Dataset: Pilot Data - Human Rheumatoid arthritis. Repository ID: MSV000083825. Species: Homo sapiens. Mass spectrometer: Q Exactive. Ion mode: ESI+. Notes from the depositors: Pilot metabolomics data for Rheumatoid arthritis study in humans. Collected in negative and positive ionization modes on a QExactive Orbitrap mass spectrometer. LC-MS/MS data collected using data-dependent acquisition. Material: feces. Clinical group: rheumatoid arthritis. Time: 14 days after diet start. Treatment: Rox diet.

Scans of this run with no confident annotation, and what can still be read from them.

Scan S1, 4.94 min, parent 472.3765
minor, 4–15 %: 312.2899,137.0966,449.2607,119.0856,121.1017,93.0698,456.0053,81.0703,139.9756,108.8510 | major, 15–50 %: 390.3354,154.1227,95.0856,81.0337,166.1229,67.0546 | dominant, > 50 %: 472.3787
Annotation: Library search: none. Tentative formulas, best first: C30H50NO3+ (82% of fragment height). Small ions: 166.1229 C10H16NO+, 154.1227 C9H16NO+, 137.0966 C9H13O+, 121.1017 C9H13+, 119.0856 C9H11+, 95.0856 C7H11+, 93.0698 C7H9+, 81.0703 C6H9+, 81.0337 C5H5O+, 67.0546 C5H7+.

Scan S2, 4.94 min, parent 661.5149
trace, ≤ 4 %: 81.0702,135.1172,224.8465,192.1378,151.9897,481.9957,321.9562,435.1011,67.0549,465.6513,60.0359 | minor, 4–15 %: 154.1225 [C9H16NO+],166.1228 [C10H16NO+],272.1863 [C14H26NO4+],121.1016 [C9H13+],95.0855 [C7H11+] | major, 15–50 %: 490.3897 [C30H52NO4+ loss of C9H17NO2],196.1335 [C11H18NO2+] | dominant, > 50 %: 390.3369 [C25H44NO2+],214.1438 [C11H20NO3+]
Annotation: Tentative composition C39H69N2O6+.

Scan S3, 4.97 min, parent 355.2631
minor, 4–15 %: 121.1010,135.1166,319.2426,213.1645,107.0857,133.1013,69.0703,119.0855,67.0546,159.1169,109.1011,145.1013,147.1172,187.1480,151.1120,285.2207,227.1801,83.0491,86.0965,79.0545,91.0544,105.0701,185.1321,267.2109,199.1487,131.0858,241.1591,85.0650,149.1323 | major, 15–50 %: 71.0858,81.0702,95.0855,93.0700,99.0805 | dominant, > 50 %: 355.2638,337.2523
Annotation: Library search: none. No confident formula. Losses from the precursor: H2O to 337.2523, 2 H2O to 319.2426. Small ions: 159.1169 C12H15+, 151.1120 C10H15O+, 149.1323 C11H17+, 147.1172 C11H15+, 145.1013 C11H13+, 135.1166 C10H15+, 133.1013 C10H13+, 131.0858 C10H11+, 121.1010 C9H13+, 119.0855 C9H11+, 109.1011 C8H13+, 107.0857 C8H11+, 105.0701 C8H9+, 99.0805 C6H11O+, 95.0855 C7H11+, 93.0700 C7H9+, 91.0544 C7H7+, 86.0965 C5H12N+, 85.0650 C5H9O+, 83.0491 C5H7O+, 81.0702 C6H9+, 79.0545 C6H7+, 71.0858 C5H11+, 69.0703 C5H9+, 67.0546 C5H7+.

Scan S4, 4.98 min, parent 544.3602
trace, ≤ 4 %: 471.1357,314.2085 [C18H29NNaO2+],193.1203 [C10H18NaO2+],111.8726,91.8643 | minor, 4–15 %: 484.3402 [C28H47NNaO4+ loss of C2H4O2],331.2255 [C19H32NaO3+],253.1412 [C12H22NaO4+],176.1049 [C9H15NNaO+],350.0773 | major, 15–50 %: 391.2456 [C21H36NaO5+ loss of C9H15NO] | dominant, > 50 %: 544.3597 [precursor]
Annotation: Tentative composition C30H51NNaO6+. Another ion of the same compound would help confirm this.

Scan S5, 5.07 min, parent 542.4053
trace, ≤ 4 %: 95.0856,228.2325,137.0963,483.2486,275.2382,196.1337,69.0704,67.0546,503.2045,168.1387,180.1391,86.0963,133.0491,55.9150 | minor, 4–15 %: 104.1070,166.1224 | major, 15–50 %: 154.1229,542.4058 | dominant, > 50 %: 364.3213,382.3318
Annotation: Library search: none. Tentative formulas, best first: C30H56NO7+ (85% of fragment height). Assuming C30H56NO7+: fragment formulas: 382.3318 C23H44NO3+, 364.3213 C23H42NO2+, 166.1224 C10H16NO+, 154.1229 C9H16NO+, 104.1070 C5H14NO+.

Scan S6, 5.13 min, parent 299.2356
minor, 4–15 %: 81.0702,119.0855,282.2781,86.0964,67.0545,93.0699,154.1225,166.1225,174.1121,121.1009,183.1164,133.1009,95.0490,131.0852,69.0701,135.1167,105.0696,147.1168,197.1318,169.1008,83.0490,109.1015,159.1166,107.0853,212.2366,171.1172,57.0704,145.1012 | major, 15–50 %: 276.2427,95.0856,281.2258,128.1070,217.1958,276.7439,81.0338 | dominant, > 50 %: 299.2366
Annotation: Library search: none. No confident formula. Losses from the precursor: H2O to 281.2258. Small ions: 171.1172 C13H15+, 169.1008 C13H13+, 159.1166 C12H15+, 147.1168 C11H15+, 145.1012 C11H13+, 135.1167 C10H15+, 133.1009 C10H13+, 131.0852 C10H11+, 121.1009 C9H13+, 119.0855 C9H11+, 109.1015 C8H13+, 107.0853 C8H11+, 105.0696 C8H9+, 95.0856 C7H11+, 95.0490 C6H7O+, 93.0699 C7H9+, 86.0964 C5H12N+, 83.0490 C5H7O+, 81.0702 C6H9+, 81.0338 C5H5O+, 69.0701 C5H9+, 67.0545 C5H7+, 57.0704 C4H9+.

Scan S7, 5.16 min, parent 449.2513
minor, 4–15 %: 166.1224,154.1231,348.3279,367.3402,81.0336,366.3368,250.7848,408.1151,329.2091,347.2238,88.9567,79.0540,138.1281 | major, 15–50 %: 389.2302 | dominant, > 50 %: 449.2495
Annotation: Tentative composition C23H38NaO7+. A better scan would help confirm this.

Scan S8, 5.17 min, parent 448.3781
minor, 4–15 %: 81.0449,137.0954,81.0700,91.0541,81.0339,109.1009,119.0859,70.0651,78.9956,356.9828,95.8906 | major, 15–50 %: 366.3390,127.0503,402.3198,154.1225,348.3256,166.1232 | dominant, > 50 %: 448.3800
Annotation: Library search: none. No confident formula. Small ions: 166.1232 C10H16NO+, 154.1225 C9H16NO+, 127.0503 C5H7N2O2+, 119.0859 C9H11+, 109.1009 C8H13+, 91.0541 C7H7+, 81.0700 C6H9+, 81.0449 C4H5N2+, 81.0339 C5H5O+, 70.0651 C4H8N+.

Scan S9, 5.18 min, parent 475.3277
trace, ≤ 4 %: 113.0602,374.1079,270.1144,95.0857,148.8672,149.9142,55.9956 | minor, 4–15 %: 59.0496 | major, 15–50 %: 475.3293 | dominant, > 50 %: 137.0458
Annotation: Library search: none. Tentative formulas, best first: C26H43N4O4+ (67% of fragment height). Small ions: 137.0458 C5H5N4O+, 59.0496 C3H7O+.

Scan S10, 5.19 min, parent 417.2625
trace, ≤ 4 %: 109.0289 [C6H5O2+],315.2293 [C19H32NaO2+ loss of C4H6O3],111.0439 [C6H7O2+],125.0225 [C6H5O3+],57.0340 [C3H5O+],117.0912 [C6H13O2+],167.0703 [C9H11O3+],115.0750 [C6H11O2+],139.0756 [C8H11O2+],70.0655,72.0813,81.0339 [C5H5O+],87.0442 [C4H7O2+],97.0286 [C5H5O2+],127.0392 [C6H7O3+],185.0814 [C9H13O4+],310.3506,81.0696 | minor, 4–15 %: 59.0496 [C3H7O+] | major, 15–50 %: 357.2404 [C21H34NaO3+ loss of C2H4O2] | dominant, > 50 %: 417.2613 [precursor]
Annotation: Tentative composition C23H38NaO5+. A better scan would help confirm this.
Chance of each structure for C23H38O5 [M+Na]+: 0.05 COC1CC2(CCC3(O2)C(C)CC(OC(C)=O)C2C(C)(C)CCCC23C)CO1; 0.04 COC1OCCC12CCC1(O2)C(C)CC(OC(C)=O)C2C(C)(C)CCCC21C; 0.04 CC(=O)OCC=C(C)CCC1OC1(CO)CCCC(C)C(=O)C=C(C)C(C)C; 0.03 C=C(CC(=O)C(C)CCCC1(CO)OC1CCC(C)=CCOC(C)=O)C(C)C; 0.84 not listed

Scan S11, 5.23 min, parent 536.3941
minor, 4–15 %: 95.0854 [C7H11+],81.0705 [C6H9+],192.1377 [C12H18NO+],67.0546 [C5H7+],121.1012 [C9H13+],414.0965,138.1277 [C9H16N+],355.8321,69.0701 [C5H9+],533.6313,182.0694,93.0697 [C7H9+],57.9317,53.8915 | major, 15–50 %: 166.1230 [C10H16NO+],536.3961 [precursor],154.1228 [C9H16NO+] | dominant, > 50 %: 390.3370 [C25H44NO2+ loss of C6H10O4]
Annotation: Tentative composition C31H54NO6+.

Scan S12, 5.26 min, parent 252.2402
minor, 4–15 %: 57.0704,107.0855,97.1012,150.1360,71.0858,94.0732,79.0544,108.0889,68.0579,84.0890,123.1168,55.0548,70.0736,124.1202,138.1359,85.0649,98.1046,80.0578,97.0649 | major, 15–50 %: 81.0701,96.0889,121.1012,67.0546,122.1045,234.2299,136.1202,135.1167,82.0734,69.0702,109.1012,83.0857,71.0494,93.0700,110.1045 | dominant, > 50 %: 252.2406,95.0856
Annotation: Tentative composition C17H31O+. The selected precursor is its M+1 isotope peak.

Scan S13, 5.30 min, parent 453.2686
minor, 4–15 %: 225.1127 [C12H17O4+],83.0492 [C5H7O+],317.2043,127.0391 [C6H7O3+],128.0318,111.0443 [C6H7O2+],243.1238,217.1448,97.0284 [C5H5O2+],95.0858 [C7H11+],83.0857 [C6H11+],201.1603,97.0649 [C6H9O+],224.7474 | major, 15–50 %: 87.0442 [C4H7O2+],139.0753 [C8H11O2+],85.0286 [C4H5O2+],115.0755 [C6H11O2+],185.0808 [C9H13O4+],113.0597 [C6H9O2+],359.2052 [C18H31O7+ loss of C3H10O3],109.0286 [C6H5O2+],57.0340 [C3H5O+],117.0911 [C6H13O2+],69.0338 [C4H5O+] | dominant, > 50 %: 59.0496 [C3H7O+],143.0704 [C7H11O3+],167.0703 [C9H11O3+],101.0597 [C5H9O2+],81.0337 [C5H5O+]
Annotation: Ion C21H41O10+, likely [M+H]+ of C21H40O10; structure open.

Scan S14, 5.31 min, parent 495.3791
minor, 4–15 %: 153.1020 [C8H13N2O+],303.2676 [C21H35O+ loss of C7H16N2O4],69.0702 [C5H9+],81.0338 [C5H5O+],119.0854 [C9H11+],81.0701 [C6H9+],109.1012 [C8H13+],199.1086 [C9H15N2O3+],145.1013 [C11H13+],133.1011 [C10H13+],147.9990,55.0547 [C4H7+],327.8196,131.0858 [C10H11+],206.1676 | major, 15–50 %: 171.1131 [C8H15N2O2+],72.0810 [C4H10N+],72.0447 [C3H6NO+],157.0976 [C7H13N2O2+] | dominant, > 50 %: 217.1186 [C9H17N2O4+],175.1078 [C7H15N2O3+],118.0862 [C5H12NO2+],129.1021 [C6H13N2O+]
Annotation: Tentative composition C28H51N2O5+.

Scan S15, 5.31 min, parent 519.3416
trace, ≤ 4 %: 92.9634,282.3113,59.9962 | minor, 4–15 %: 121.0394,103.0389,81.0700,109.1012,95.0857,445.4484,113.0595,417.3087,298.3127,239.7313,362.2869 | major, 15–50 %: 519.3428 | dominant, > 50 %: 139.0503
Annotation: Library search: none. Tentative formulas, best first: C29H47N2O6+ (67% of fragment height). Small ions: 139.0503 C6H7N2O2+, 113.0595 C6H9O2+, 109.1012 C8H13+, 103.0389 C4H7O3+, 95.0857 C7H11+, 81.0700 C6H9+.

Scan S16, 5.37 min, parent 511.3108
minor, 4–15 %: 127.0391 [C6H7O3+],225.1129 [C12H17O4+],57.0340 [C3H5O+],196.1337,185.0816 [C9H13O4+],154.1230,172.0605,69.0337 [C4H5O+],83.0493 [C5H7O+],359.2055,85.0285 [C4H5O2+],301.1648,95.0859 [C7H11+],86.0599,201.1119 [C10H17O4+],243.1215,232.0816,142.9394,232.9660,175.1338 [C9H19O3+] | major, 15–50 %: 392.3521,81.0337 [C5H5O+],143.0703 [C7H11O3+],393.3539,139.0755 [C8H11O2+],109.0282 [C6H5O2+],214.1436,87.0442 [C4H7O2+],115.0757 [C6H11O2+],166.1229,117.0911 [C6H13O2+],113.0601 [C6H9O2+],417.2509 | dominant, > 50 %: 59.0497 [C3H7O+],167.0706 [C9H11O3+],101.0598 [C5H9O2+]
Annotation: Tentative composition C24H47O11+.
